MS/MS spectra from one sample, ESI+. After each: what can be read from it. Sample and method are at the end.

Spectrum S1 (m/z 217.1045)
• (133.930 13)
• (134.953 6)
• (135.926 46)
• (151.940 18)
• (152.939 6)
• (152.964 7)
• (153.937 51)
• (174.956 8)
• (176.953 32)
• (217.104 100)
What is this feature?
Reads as inorganic or metal-containing ion. This scan alone may not settle the call. Confidence 0.75. Elutes at 8.6 min.

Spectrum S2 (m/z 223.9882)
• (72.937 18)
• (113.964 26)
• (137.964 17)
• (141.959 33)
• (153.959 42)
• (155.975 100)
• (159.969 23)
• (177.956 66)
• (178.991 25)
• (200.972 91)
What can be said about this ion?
Reads as inorganic or metal-containing ion. Confidence 0.80. Elutes at 8.6 min.

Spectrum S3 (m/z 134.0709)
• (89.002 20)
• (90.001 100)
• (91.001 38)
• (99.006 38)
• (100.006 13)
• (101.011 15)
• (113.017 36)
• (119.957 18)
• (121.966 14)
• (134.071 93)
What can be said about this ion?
Best ion formula, uncertain: C7H8N3+. Possibly formed in the source. Much of the strong signal is not assigned to this ion. Elutes at 8.6 min.

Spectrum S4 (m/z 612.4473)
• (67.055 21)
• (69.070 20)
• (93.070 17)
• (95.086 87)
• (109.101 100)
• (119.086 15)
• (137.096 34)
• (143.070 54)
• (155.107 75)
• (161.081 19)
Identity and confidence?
Best ion formula, uncertain: C34H62NO8+. Confidence 0.78. Elutes at 8.6 min.
Peak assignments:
- m/z 67.055 C5H7+
- m/z 69.070 C5H9+
- m/z 93.070 C7H9+
- m/z 95.086 C7H11+
- m/z 109.101 C8H13+
- m/z 119.086 C9H11+
- m/z 137.096 C9H13O+
- m/z 143.070 C7H11O3+
- m/z 155.107 C9H15O2+
- m/z 161.081 C7H13O4+

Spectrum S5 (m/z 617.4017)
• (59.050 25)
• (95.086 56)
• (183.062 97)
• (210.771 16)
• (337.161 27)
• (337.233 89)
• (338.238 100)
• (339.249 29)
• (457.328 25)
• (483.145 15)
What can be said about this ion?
Best ion formula, uncertain: C34H58NaO8+. This ion alone may not settle the call. Confidence 0.76. Elutes at 8.6 min.
Peak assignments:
- m/z 59.050 C3H7O+
- m/z 95.086 C7H11+
- m/z 183.062 C7H12NaO4+
- m/z 337.161 C16H26NaO6+
- m/z 337.233 C18H34NaO4+
- m/z 339.249 C18H36NaO4+
- m/z 457.328 C27H46NaO4+

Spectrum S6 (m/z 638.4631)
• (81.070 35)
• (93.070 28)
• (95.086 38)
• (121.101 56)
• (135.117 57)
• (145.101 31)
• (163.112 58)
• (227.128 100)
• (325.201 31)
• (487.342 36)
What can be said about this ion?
Best ion formula, uncertain: C36H64NO8+. Elutes at 8.6 min.
Peak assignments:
- m/z 81.070 C6H9+
- m/z 93.070 C7H9+
- m/z 95.086 C7H11+
- m/z 121.101 C9H13+
- m/z 135.117 C10H15+
- m/z 145.101 C11H13+
- m/z 163.112 C11H15O+
- m/z 227.128 C12H19O4+
- m/z 325.201 C18H29O5+

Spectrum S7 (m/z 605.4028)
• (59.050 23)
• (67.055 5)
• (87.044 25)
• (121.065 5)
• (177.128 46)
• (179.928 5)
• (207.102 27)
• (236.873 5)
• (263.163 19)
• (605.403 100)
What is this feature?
Ion C33H58NaO8+, likely [M+Na]+ of C33H58O8; structure open. This ion alone may not settle the call. Confidence 0.79. Elutes at 8.6 min.
Peak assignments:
- m/z 59.050 C3H7O+
- m/z 67.055 C5H7+
- m/z 87.044 C4H7O2+
- m/z 121.065 C8H9O+
- m/z 177.128 C12H17O+
- m/z 207.102 C12H15O3+
- m/z 263.163 C16H23O3+
- m/z 605.403 C33H58NaO8+ (precursor)

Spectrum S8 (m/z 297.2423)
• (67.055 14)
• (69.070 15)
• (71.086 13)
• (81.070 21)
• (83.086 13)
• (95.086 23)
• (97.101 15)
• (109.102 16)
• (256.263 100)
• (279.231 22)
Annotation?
The ion is C18H33O3+. Confidence 1.00. Elutes at 8.6 min.
Peak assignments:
- m/z 67.055 C5H7+
- m/z 69.070 C5H9+
- m/z 71.086 C5H11+
- m/z 81.070 C6H9+
- m/z 83.086 C6H11+
- m/z 95.086 C7H11+
- m/z 97.101 C7H13+
- m/z 109.102 C8H13+
- m/z 279.231 C18H31O2+ loss of H2O

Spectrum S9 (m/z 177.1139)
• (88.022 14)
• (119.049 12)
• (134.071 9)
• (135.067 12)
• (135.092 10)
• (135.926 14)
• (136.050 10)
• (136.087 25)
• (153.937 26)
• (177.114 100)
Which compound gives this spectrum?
Best ion formula, uncertain: C9H13N4+. This scan alone may not settle the call. Elutes at 8.7 min.

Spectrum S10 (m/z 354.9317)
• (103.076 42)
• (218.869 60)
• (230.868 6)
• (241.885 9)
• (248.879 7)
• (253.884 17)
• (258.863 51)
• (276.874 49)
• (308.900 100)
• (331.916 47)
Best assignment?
Reads as inorganic or metal-containing ion. Confidence 0.80. Elutes at 8.7 min.

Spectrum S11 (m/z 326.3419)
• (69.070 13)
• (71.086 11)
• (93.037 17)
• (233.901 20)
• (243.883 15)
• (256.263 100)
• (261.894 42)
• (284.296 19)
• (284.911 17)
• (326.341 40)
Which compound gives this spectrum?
Best ion formula, uncertain: C21H44NO+. Confidence 0.66. Elutes at 8.7 min.
Peak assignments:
- m/z 69.070 C5H9+
- m/z 71.086 C5H11+
- m/z 256.263 C16H34NO+ loss of C5H10
- m/z 284.296 C18H38NO+ loss of C3H6
- m/z 326.341 C21H44NO+ (precursor)

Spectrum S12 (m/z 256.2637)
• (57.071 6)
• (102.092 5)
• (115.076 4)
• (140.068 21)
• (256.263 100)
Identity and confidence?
Best ion formula, uncertain: C16H34NO+. Elutes at 8.7 min.

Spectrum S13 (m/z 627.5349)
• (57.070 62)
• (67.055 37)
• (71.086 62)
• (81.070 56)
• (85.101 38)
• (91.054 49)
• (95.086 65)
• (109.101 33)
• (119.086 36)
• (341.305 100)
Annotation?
Best ion formula, uncertain: C41H71O4+. Confidence 0.51. Elutes at 8.7 min.
Peak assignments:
- m/z 57.070 C4H9+
- m/z 67.055 C5H7+
- m/z 71.086 C5H11+
- m/z 81.070 C6H9+
- m/z 85.101 C6H13+
- m/z 91.054 C7H7+
- m/z 95.086 C7H11+
- m/z 109.101 C8H13+
- m/z 119.086 C9H11+
- m/z 341.305 C21H41O3+

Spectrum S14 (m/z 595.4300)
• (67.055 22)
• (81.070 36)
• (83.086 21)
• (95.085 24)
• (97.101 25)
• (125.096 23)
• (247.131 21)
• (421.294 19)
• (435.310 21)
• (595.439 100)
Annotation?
Small ions: 125.096 C8H13O+, 97.101 C7H13+, 95.085 C7H11+, 83.086 C6H11+, 81.070 C6H9+, 67.055 C5H7+. Ranked ion formulas (unconfirmed): C33H59N2O7+ (94% of fragment height). Elutes at 8.7 min.

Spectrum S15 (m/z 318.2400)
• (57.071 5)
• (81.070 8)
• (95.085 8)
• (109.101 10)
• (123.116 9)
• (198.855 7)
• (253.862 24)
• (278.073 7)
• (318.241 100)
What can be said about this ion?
Small ions: 123.116 C9H15+, 109.101 C8H13+, 95.085 C7H11+, 81.070 C6H9+, 57.071 C4H9+. Elutes at 8.7 min.

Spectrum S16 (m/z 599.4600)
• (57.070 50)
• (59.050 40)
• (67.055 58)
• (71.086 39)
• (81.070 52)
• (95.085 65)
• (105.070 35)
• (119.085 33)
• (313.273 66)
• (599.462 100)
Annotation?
Small ions: 119.085 C9H11+, 105.070 C8H9+, 95.085 C7H11+, 81.070 C6H9+, 71.086 C5H11+, 67.055 C5H7+, 59.050 C3H7O+, 57.070 C4H9+. Elutes at 8.7 min.

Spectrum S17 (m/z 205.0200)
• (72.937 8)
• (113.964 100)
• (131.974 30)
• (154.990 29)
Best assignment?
Reads as inorganic or metal-containing ion. Confidence 0.80. Elutes at 8.8 min.

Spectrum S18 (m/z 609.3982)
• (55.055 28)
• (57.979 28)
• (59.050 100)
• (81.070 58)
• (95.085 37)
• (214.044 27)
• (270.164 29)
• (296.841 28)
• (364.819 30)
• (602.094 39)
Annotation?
Small ions: 95.085 C7H11+, 81.070 C6H9+, 59.050 C3H7O+, 55.055 C4H7+. Elutes at 8.8 min.

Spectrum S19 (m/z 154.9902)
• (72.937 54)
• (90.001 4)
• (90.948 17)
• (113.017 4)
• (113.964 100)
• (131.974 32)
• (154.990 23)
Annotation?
Reads as inorganic or metal-containing ion. Confidence 0.80. Elutes at 8.8 min.

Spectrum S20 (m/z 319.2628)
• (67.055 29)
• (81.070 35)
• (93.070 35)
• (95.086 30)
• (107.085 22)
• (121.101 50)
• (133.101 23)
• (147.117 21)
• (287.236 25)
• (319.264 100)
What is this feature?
A weak lead: FA 20:3;O methyl ester, C21H36O3, [M+H-H2O]+. Confidence 0.74. Elutes at 8.8 min.
Peak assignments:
- m/z 67.055 C5H7+
- m/z 81.070 C6H9+
- m/z 93.070 C7H9+
- m/z 95.086 C7H11+
- m/z 107.085 C8H11+
- m/z 121.101 C9H13+
- m/z 133.101 C10H13+
- m/z 147.117 C11H15+
- m/z 287.236 C20H31O+ loss of CH4O
- m/z 319.264 C21H35O2+ (precursor)

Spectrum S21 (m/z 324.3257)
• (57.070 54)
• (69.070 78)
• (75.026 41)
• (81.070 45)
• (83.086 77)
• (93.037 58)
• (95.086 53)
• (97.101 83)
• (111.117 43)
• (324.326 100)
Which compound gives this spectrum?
Likely the lipid FA 21:1 amide (C21H41NO, [M+H]+). Confidence 0.73. Elutes at 8.8 min.
Peak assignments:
- m/z 57.070 C4H9+
- m/z 69.070 C5H9+
- m/z 81.070 C6H9+
- m/z 83.086 C6H11+
- m/z 95.086 C7H11+
- m/z 97.101 C7H13+
- m/z 111.117 C8H15+
- m/z 324.326 C21H42NO+ (precursor)

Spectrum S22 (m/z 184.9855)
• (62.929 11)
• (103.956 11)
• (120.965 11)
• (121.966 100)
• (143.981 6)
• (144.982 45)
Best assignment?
Reads as inorganic or metal-containing ion. Confidence 0.80. Elutes at 8.8 min.

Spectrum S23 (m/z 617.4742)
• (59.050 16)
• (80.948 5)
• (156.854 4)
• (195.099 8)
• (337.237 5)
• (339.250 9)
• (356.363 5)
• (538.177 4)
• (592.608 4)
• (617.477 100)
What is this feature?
Best ion formula, uncertain: C36H66NaO6+. This scan alone may not settle the call. Confidence 0.70. Elutes at 8.8 min.
Peak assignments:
- m/z 59.050 C3H7O+
- m/z 195.099 C9H16NaO3+
- m/z 337.237 C20H33O4+
- m/z 339.250 C18H36NaO4+
- m/z 617.477 C36H66NaO6+ (precursor)

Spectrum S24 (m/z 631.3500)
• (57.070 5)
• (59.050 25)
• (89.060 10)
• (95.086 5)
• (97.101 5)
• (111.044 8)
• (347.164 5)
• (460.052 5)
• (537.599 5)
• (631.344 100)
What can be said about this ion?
Small ions: 111.044 C6H7O2+, 97.101 C7H13+, 95.086 C7H11+, 89.060 C4H9O2+, 59.050 C3H7O+, 57.070 C4H9+. Possible markers: 89.060 (polyethylene glycol unit). Ranked ion formulas (unconfirmed): C32H55O10S+ (72% of fragment height). Elutes at 8.8 min.

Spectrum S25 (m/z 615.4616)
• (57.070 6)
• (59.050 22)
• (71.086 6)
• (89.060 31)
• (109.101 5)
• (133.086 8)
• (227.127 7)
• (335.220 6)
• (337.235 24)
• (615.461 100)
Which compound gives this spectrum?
Best ion formula, uncertain: C36H64NaO6+. This scan alone may not settle the call. Confidence 0.62. Elutes at 8.8 min.
Peak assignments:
- m/z 57.070 C4H9+
- m/z 59.050 C3H7O+
- m/z 71.086 C5H11+
- m/z 109.101 C8H13+
- m/z 227.127 C12H19O4+
- m/z 335.220 C18H32NaO4+
- m/z 337.235 C18H34NaO4+
- m/z 615.461 C36H64NaO6+ (precursor)

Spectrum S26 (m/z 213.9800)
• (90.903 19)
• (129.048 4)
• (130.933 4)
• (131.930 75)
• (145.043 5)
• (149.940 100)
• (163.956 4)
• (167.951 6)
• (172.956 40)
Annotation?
Reads as inorganic or metal-containing ion. Confidence 0.80. Elutes at 8.8 min.

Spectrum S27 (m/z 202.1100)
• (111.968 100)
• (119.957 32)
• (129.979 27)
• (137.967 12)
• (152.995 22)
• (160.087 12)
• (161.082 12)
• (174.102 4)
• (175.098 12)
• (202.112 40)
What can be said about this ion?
Small ions: 161.082 C8H9N4+, 160.087 C9H10N3+. Elutes at 8.8 min.

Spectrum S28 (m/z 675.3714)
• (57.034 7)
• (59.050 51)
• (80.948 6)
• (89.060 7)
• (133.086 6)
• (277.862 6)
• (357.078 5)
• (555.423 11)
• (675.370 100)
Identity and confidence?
Small ions: 133.086 C6H13O3+, 89.060 C4H9O2+, 59.050 C3H7O+, 57.034 C3H5O+. Elutes at 8.8 min.

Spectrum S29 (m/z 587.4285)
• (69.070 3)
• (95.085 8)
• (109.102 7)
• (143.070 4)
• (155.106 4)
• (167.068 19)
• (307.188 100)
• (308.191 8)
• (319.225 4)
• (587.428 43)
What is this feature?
Small ions: 109.102 C8H13+, 95.085 C7H11+. Elutes at 8.8 min.

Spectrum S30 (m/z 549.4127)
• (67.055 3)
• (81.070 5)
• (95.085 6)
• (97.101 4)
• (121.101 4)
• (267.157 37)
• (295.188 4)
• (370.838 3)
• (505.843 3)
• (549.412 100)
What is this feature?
Small ions: 121.101 C9H13+, 97.101 C7H13+, 95.085 C7H11+, 81.070 C6H9+, 67.055 C5H7+. Ranked ion formulas (unconfirmed): C31H58NaO6+ (62% of fragment height). Elutes at 8.8 min.

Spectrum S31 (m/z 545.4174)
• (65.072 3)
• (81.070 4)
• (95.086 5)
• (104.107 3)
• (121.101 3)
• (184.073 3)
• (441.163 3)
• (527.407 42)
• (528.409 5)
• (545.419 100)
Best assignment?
Best ion formula, uncertain: C34H57O5+. This scan alone may not settle the call. Elutes at 8.9 min.

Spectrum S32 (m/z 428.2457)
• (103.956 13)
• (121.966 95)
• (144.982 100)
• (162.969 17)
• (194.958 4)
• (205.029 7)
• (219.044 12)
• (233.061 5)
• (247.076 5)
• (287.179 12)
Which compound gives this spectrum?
Ranked ion formulas (unconfirmed): C22H38NO5S+ (63% of fragment height). Elutes at 8.9 min.

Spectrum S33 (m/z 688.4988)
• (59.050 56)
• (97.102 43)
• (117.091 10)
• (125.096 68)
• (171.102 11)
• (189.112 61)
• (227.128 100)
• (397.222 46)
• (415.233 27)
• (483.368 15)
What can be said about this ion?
Best ion formula, uncertain: C37H70NO10+. Elutes at 8.9 min.
Peak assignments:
- m/z 59.050 C3H7O+
- m/z 97.102 C7H13+
- m/z 117.091 C6H13O2+
- m/z 125.096 C8H13O+
- m/z 171.102 C9H15O3+
- m/z 189.112 C9H17O4+
- m/z 227.128 C12H19O4+
- m/z 415.233 C21H35O8+
- m/z 483.368 C28H51O6+

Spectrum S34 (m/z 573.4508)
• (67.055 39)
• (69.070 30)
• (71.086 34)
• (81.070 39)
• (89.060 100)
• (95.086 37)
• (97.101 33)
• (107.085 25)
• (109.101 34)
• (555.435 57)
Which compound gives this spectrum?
Best ion formula, uncertain: C36H61O5+. This ion alone may not settle the call. Confidence 0.57. Elutes at 8.9 min.
Peak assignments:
- m/z 67.055 C5H7+
- m/z 69.070 C5H9+
- m/z 71.086 C5H11+
- m/z 81.070 C6H9+
- m/z 95.086 C7H11+
- m/z 97.101 C7H13+
- m/z 107.085 C8H11+
- m/z 109.101 C8H13+

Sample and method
Organism or sample type: Mus musculus
Instrument: Q Exactive
Study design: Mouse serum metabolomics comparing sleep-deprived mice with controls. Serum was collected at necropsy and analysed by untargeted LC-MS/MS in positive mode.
Extract: methanol-water (4:1)
Health: healthy
Method: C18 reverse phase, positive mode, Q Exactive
Strain: C57BL/6N
Treatment: control (no sleep deprivation)
Material: serum
Study: ONR Primary - plasma
